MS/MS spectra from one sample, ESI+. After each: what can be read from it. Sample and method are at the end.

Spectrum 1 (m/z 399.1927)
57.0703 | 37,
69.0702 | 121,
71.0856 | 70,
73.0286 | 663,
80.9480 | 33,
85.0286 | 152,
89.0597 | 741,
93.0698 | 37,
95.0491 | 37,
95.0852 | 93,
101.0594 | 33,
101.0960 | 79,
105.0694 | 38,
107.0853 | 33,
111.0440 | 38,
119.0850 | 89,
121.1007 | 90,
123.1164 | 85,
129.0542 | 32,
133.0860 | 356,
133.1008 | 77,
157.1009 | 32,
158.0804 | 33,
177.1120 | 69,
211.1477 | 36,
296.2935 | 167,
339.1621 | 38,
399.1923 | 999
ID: Tentative composition C22H32KO4+. Another ion of the same compound would help confirm this. Confidence 0.80. Retention 4.3 min.
Peak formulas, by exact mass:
m/z 399.1923 precursor
m/z 211.1477 C16H19+
m/z 157.1009 C12H13+
m/z 133.1008 C10H13+
m/z 129.0542 C6H9O3+
m/z 123.1164 C9H15+
m/z 121.1007 C9H13+
m/z 119.0850 C9H11+
m/z 111.0440 C6H7O2+
m/z 107.0853 C8H11+
m/z 105.0694 C8H9+
m/z 101.0960 C6H13O+
m/z 101.0594 C5H9O2+
m/z 95.0852 C7H11+
m/z 95.0491 C6H7O+
m/z 93.0698 C7H9+
m/z 85.0286 C4H5O2+
m/z 73.0286 C3H5O2+
m/z 71.0856 C5H11+
m/z 69.0702 C5H9+
m/z 57.0703 C4H9+

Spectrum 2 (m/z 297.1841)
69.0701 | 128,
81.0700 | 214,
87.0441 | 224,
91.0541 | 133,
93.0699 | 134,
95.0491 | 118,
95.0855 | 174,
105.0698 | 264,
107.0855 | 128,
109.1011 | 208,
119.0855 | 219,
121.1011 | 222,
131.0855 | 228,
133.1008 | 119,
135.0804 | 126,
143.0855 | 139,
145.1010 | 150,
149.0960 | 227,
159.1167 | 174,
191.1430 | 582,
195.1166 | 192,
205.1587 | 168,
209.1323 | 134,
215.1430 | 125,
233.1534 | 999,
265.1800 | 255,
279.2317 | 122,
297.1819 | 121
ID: Tentative composition C20H25O2+. Confidence 0.65. Retention 4.3 min.
Peak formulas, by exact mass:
m/z 297.1819 precursor
m/z 233.1534 C15H21O2+ (C5H4 lost)
m/z 215.1430 C15H19O+ (C5H6O lost)
m/z 209.1323 C16H17+ (C4H8O2 lost)
m/z 205.1587 C14H21O+ (C6H4O lost)
m/z 195.1166 C15H15+
m/z 191.1430 C13H19O+
m/z 159.1167 C12H15+
m/z 149.0960 C10H13O+
m/z 145.1010 C11H13+
m/z 143.0855 C11H11+
m/z 135.0804 C9H11O+
m/z 133.1008 C10H13+
m/z 131.0855 C10H11+
m/z 121.1011 C9H13+
m/z 119.0855 C9H11+
m/z 109.1011 C8H13+
m/z 107.0855 C8H11+
m/z 105.0698 C8H9+
m/z 95.0855 C7H11+
m/z 95.0491 C6H7O+
m/z 93.0699 C7H9+
m/z 91.0541 C7H7+
m/z 87.0441 C4H7O2+
m/z 81.0700 C6H9+
m/z 69.0701 C5H9+

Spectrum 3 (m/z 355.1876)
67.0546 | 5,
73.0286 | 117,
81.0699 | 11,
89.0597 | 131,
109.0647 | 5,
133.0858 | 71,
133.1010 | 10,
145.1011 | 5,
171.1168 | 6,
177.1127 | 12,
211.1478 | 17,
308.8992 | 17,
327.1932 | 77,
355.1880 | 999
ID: Neutral losses: CO to 327.1932. Ranked ion formulas (unconfirmed): C15H32O7P+ 0.56; C20H28NaO4+ 0.11. The first would be C15H31O7P as [M+H]+. Assuming C15H32O7P+: main product ions: 327.1932 C14H32O6P+, 177.1127 C8H17O4+, 171.1168 C13H15+, 133.1010 C10H13+, 133.0858 C6H13O3+, 89.0597 C4H9O2+, 81.0699 C6H9+, 73.0286 C3H5O2+. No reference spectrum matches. Retention 4.3 min.

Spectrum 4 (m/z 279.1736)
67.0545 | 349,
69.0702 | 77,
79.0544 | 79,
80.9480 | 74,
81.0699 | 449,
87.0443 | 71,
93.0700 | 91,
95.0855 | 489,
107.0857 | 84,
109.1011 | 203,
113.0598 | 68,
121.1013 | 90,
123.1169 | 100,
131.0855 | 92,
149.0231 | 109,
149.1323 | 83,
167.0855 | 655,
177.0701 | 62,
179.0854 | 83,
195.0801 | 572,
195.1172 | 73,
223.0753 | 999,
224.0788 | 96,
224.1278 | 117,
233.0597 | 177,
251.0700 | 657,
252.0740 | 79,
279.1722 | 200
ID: Ion formula C20H23O+; adduct and structure open. A better scan would help confirm this. Confidence 0.95. Retention 4.3 min.
Peak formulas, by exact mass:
m/z 279.1722 precursor
m/z 195.1172 C15H15+ (C5H8O lost)
m/z 195.0801 C14H11O+ (C6H12 lost)
m/z 179.0854 C14H11+
m/z 177.0701 C14H9+
m/z 167.0855 C13H11+
m/z 149.1323 C11H17+
m/z 131.0855 C10H11+
m/z 123.1169 C9H15+
m/z 121.1013 C9H13+
m/z 109.1011 C8H13+
m/z 107.0857 C8H11+
m/z 95.0855 C7H11+
m/z 93.0700 C7H9+
m/z 81.0699 C6H9+
m/z 79.0544 C6H7+
m/z 69.0702 C5H9+
m/z 67.0545 C5H7+

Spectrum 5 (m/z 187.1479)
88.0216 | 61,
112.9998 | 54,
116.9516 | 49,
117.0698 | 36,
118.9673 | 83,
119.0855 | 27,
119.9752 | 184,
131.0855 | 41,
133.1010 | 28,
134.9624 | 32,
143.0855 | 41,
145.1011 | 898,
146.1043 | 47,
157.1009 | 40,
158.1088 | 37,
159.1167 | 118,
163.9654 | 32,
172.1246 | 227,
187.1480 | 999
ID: Tentative composition C14H19+. Confidence 0.76. Retention 4.4 min.
Peak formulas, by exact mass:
m/z 187.1480 precursor
m/z 172.1246 C13H16+•
m/z 159.1167 C12H15+ (C2H4 lost)
m/z 157.1009 C12H13+ (C2H6 lost)
m/z 145.1011 C11H13+ (C3H6 lost)
m/z 143.0855 C11H11+ (C3H8 lost)
m/z 131.0855 C10H11+ (C4H8 lost)

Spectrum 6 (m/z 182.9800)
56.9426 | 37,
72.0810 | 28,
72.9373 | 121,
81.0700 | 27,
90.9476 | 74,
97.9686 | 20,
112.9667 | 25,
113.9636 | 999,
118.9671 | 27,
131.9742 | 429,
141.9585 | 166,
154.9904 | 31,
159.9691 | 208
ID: Reads as inorganic or metal-containing ion. Confidence 0.80. Retention 4.4 min.

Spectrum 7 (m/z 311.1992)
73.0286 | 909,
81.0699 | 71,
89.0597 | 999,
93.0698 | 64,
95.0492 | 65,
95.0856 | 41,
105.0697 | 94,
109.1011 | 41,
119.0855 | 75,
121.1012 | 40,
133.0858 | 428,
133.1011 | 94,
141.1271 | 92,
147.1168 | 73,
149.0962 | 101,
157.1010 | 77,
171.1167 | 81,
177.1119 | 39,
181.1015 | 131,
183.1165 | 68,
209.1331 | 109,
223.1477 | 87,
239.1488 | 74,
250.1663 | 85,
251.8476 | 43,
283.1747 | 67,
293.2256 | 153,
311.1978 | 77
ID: Tentative composition C21H27O2+. Confidence 0.68. Retention 4.4 min.
Peak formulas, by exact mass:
m/z 311.1978 precursor
m/z 223.1477 C17H19+ (C4H8O2 lost)
m/z 209.1331 C16H17+
m/z 183.1165 C14H15+
m/z 181.1015 C14H13+
m/z 171.1167 C13H15+
m/z 157.1010 C12H13+
m/z 149.0962 C10H13O+
m/z 147.1168 C11H15+
m/z 141.1271 C9H17O+
m/z 133.1011 C10H13+
m/z 119.0855 C9H11+
m/z 109.1011 C8H13+
m/z 105.0697 C8H9+
m/z 95.0856 C7H11+
m/z 95.0492 C6H7O+
m/z 93.0698 C7H9+
m/z 81.0699 C6H9+
m/z 73.0286 C3H5O2+

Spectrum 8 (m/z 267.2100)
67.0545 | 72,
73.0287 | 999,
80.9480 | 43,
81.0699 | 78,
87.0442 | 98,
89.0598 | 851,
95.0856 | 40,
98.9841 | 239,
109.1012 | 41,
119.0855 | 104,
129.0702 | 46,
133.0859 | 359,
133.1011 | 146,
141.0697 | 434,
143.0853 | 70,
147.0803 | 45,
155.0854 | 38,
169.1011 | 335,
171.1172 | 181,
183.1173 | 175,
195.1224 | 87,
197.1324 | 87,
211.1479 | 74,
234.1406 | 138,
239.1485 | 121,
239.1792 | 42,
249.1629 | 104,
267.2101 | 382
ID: Ion formula C20H27+; adduct and structure open. A better scan would help confirm this. Much of the strong signal is not assigned to this ion. Retention 4.4 min.

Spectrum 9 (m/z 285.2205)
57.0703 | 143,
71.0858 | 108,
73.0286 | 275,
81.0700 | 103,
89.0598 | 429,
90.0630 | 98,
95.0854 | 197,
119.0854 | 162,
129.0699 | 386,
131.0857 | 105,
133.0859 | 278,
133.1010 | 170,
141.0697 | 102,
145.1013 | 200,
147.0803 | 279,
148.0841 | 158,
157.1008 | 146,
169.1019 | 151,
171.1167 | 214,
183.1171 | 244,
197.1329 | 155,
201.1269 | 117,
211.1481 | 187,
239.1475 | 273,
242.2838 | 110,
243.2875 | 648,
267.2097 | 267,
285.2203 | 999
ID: Tentative composition C20H29O+. Confidence 0.86. Retention 4.4 min.
Peak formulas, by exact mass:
m/z 285.2203 precursor
m/z 267.2097 C20H27+ (H2O lost)
m/z 211.1481 C16H19+ (C4H10O lost)
m/z 201.1269 C14H17O+ (C6H12 lost)
m/z 197.1329 C15H17+ (C5H12O lost)
m/z 183.1171 C14H15+
m/z 171.1167 C13H15+
m/z 169.1019 C13H13+
m/z 157.1008 C12H13+
m/z 147.0803 C10H11O+
m/z 145.1013 C11H13+
m/z 141.0697 C11H9+
m/z 133.1010 C10H13+
m/z 131.0857 C10H11+
m/z 129.0699 C10H9+
m/z 119.0854 C9H11+
m/z 95.0854 C7H11+
m/z 81.0700 C6H9+
m/z 71.0858 C5H11+
m/z 57.0703 C4H9+

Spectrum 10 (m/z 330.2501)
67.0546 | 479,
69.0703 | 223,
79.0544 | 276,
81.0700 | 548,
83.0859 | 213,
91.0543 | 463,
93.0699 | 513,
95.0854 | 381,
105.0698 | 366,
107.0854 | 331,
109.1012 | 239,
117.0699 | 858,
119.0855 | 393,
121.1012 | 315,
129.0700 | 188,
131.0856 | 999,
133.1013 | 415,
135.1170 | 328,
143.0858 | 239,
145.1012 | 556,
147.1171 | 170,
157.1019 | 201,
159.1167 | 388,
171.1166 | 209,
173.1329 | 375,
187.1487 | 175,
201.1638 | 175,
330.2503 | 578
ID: Tentative composition C22H33O2+. What was isolated is the M+1 isotope of that ion. Confidence 0.80. Retention 4.5 min.

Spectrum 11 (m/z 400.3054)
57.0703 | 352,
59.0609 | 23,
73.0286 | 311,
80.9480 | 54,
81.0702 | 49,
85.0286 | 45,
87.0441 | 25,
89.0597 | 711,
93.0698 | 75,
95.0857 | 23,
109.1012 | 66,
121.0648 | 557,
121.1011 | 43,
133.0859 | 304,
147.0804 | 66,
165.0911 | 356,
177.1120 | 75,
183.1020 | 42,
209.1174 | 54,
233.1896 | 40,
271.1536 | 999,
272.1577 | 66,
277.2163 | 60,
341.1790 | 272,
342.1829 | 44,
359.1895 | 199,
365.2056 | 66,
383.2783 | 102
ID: Likely Triton X-45(n=4), CC(C)(C)CC(C)(C)c1ccc(OCCOCCOCCOCCO)cc1 (C22H38O5, [M+NH4]+). Confidence 0.77. Retention 4.5 min.
Peak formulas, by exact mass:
m/z 383.2783 C22H39O5+ (NH3 lost)
m/z 271.1536 C14H23O5+ (piece *c1ccc(OCCOCCOCCOCCO)cc1)
m/z 209.1174 C12H17O3+
m/z 183.1020 C10H15O3+
m/z 165.0911 C10H13O2+
m/z 147.0804 C10H11O+
m/z 121.1011 C9H13+
m/z 121.0648 C8H9O+
m/z 109.1012 C8H13+
m/z 93.0698 C7H9+
m/z 85.0286 C4H5O2+
m/z 81.0702 C6H9+
m/z 73.0286 C3H5O2+
m/z 57.0703 C4H9+ (piece *C(C)(C)C)
Candidates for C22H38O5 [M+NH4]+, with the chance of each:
Triton X-45(n=4), CC(C)(C)CC(C)(C)c1ccc(OCCOCCOCCOCCO)cc1: 77%
none of these: 23%

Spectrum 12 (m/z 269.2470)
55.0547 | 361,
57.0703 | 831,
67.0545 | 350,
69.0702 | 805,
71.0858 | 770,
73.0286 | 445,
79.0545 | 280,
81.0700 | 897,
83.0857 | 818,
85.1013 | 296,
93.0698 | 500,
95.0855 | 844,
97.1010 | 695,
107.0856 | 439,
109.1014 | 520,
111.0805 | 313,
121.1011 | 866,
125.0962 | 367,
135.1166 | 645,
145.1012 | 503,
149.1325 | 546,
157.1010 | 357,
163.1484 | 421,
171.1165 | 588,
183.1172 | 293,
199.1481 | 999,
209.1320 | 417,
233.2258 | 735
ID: Ion formula C17H33O2+; adduct and structure open. Confidence 1.00. Retention 4.5 min.
Peak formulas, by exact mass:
m/z 233.2258 C17H29+ (2 H2O lost)
m/z 135.1166 C10H15+
m/z 125.0962 C8H13O+
m/z 121.1011 C9H13+
m/z 111.0805 C7H11O+
m/z 109.1014 C8H13+
m/z 107.0856 C8H11+
m/z 97.1010 C7H13+
m/z 95.0855 C7H11+
m/z 93.0698 C7H9+
m/z 85.1013 C6H13+
m/z 83.0857 C6H11+
m/z 81.0700 C6H9+
m/z 79.0545 C6H7+
m/z 73.0286 C3H5O2+
m/z 71.0858 C5H11+
m/z 69.0702 C5H9+
m/z 67.0545 C5H7+
m/z 57.0703 C4H9+
m/z 55.0547 C4H7+

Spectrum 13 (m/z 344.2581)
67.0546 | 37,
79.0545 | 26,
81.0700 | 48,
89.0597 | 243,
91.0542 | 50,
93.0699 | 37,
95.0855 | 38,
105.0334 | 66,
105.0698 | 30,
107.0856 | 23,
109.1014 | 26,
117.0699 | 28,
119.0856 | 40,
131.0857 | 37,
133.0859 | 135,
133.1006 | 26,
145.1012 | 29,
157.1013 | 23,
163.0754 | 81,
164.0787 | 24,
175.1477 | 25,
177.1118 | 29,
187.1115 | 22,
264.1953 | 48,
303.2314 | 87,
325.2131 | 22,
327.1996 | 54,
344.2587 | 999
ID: Tentative composition C22H34NO2+. Confidence 0.65. Retention 4.6 min.
Peak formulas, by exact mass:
m/z 344.2587 precursor
m/z 303.2314 C20H31O2+ (C2H3N lost)
m/z 264.1953 C16H26NO2+ (C6H8 lost)
m/z 187.1115 C13H15O+
m/z 175.1477 C13H19+
m/z 163.0754 C10H11O2+
m/z 157.1013 C12H13+
m/z 145.1012 C11H13+
m/z 133.1006 C10H13+
m/z 131.0857 C10H11+
m/z 119.0856 C9H11+
m/z 117.0699 C9H9+
m/z 109.1014 C8H13+
m/z 107.0856 C8H11+
m/z 105.0698 C8H9+
m/z 105.0334 C7H5O+
m/z 95.0855 C7H11+
m/z 93.0699 C7H9+
m/z 91.0542 C7H7+
m/z 81.0700 C6H9+
m/z 79.0545 C6H7+
m/z 67.0546 C5H7+

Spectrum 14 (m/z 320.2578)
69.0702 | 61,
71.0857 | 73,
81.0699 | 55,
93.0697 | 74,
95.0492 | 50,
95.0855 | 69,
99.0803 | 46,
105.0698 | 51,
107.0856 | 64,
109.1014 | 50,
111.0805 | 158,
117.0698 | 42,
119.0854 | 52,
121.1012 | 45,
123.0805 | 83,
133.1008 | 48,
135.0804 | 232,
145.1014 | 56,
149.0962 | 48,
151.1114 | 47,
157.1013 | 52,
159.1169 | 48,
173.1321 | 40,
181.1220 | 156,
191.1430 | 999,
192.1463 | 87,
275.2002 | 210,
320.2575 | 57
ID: C20H34NO2+; most likely C20H30O2 as [M+NH4]+. No structure assigned. Confidence 0.86. Retention 4.6 min.
Peak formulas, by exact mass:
m/z 320.2575 precursor
m/z 275.2002 C18H27O2+ (C2H7N lost)
m/z 191.1430 C13H19O+
m/z 181.1220 C11H17O2+
m/z 173.1321 C13H17+
m/z 159.1169 C12H15+
m/z 157.1013 C12H13+
m/z 151.1114 C10H15O+
m/z 149.0962 C10H13O+
m/z 145.1014 C11H13+
m/z 135.0804 C9H11O+
m/z 133.1008 C10H13+
m/z 123.0805 C8H11O+
m/z 121.1012 C9H13+
m/z 119.0854 C9H11+
m/z 117.0698 C9H9+
m/z 111.0805 C7H11O+
m/z 109.1014 C8H13+
m/z 107.0856 C8H11+
m/z 105.0698 C8H9+
m/z 99.0803 C6H11O+
m/z 95.0855 C7H11+
m/z 95.0492 C6H7O+
m/z 93.0697 C7H9+
m/z 81.0699 C6H9+
m/z 71.0857 C5H11+
m/z 69.0702 C5H9+

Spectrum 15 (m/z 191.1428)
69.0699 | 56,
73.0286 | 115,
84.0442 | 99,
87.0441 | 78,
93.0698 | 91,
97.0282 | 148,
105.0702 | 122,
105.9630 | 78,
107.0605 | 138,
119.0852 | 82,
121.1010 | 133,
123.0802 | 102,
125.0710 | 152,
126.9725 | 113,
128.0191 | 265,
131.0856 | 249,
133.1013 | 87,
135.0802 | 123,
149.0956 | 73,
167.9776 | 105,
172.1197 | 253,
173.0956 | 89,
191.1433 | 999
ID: Tentative composition C13H19O+. Retention 4.6 min.

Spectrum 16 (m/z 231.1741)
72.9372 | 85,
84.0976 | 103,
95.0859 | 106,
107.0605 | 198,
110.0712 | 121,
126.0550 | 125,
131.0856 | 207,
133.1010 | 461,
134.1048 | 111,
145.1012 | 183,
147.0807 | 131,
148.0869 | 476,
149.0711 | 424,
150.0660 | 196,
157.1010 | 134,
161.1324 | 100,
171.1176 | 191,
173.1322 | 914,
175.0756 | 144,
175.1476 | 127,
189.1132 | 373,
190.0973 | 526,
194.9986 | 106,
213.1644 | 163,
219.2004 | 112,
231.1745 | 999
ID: Ion formula C16H23O+; adduct and structure open. Retention 4.6 min.

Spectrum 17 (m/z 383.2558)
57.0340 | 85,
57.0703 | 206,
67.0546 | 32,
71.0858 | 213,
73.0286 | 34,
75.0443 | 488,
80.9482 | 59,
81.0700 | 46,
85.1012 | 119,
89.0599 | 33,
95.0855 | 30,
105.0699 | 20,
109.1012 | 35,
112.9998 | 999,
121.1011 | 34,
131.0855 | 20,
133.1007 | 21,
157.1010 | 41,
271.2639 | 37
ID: Tentative composition C25H35O3+. A better scan would help confirm this. Confidence 0.83. Retention 4.6 min.
Peak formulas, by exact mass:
m/z 157.1010 C12H13+
m/z 85.1012 C6H13+
m/z 81.0700 C6H9+
m/z 75.0443 C3H7O2+
m/z 71.0858 C5H11+
m/z 57.0703 C4H9+
m/z 57.0340 C3H5O+
Candidates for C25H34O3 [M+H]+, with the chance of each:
5,6-epoxy-3-hydroxy-5,6-dihydro-12'-apo-beta-caroten-12'-al, CC(C=O)=CC=CC=C(C)C=CC=C(C)C=CC12OC1(C)CC(O)CC2(C)C: 18%
CC(C=O)=CC=CC=C(C)C=CC=C(C)C=C=C1C(C)(C)CC(O)CC1(C)O: 3%
none of these: 79%

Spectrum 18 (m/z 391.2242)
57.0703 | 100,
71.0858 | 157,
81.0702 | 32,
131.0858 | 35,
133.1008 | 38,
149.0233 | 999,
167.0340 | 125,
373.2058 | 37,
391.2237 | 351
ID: Tentative composition C21H36KO4+. Another ion of the same compound would help confirm this. Retention 4.6 min.

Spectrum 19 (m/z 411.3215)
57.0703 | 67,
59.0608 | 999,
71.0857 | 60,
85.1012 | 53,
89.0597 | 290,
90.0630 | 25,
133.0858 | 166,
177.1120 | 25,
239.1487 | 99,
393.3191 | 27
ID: Tentative composition C23H43N2O4+. Another ion of the same compound would help confirm this. Confidence 0.62. Retention 4.7 min.
Peak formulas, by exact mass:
m/z 85.1012 C6H13+
m/z 71.0857 C5H11+
m/z 59.0608 C2H7N2+
m/z 57.0703 C4H9+

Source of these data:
Source given for the study: environmental samples
Instrument: Q Exactive
Preparation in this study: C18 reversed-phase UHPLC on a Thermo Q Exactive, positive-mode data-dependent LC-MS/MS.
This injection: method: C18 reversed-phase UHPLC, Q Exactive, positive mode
Project: EMP 500 Metabolomics
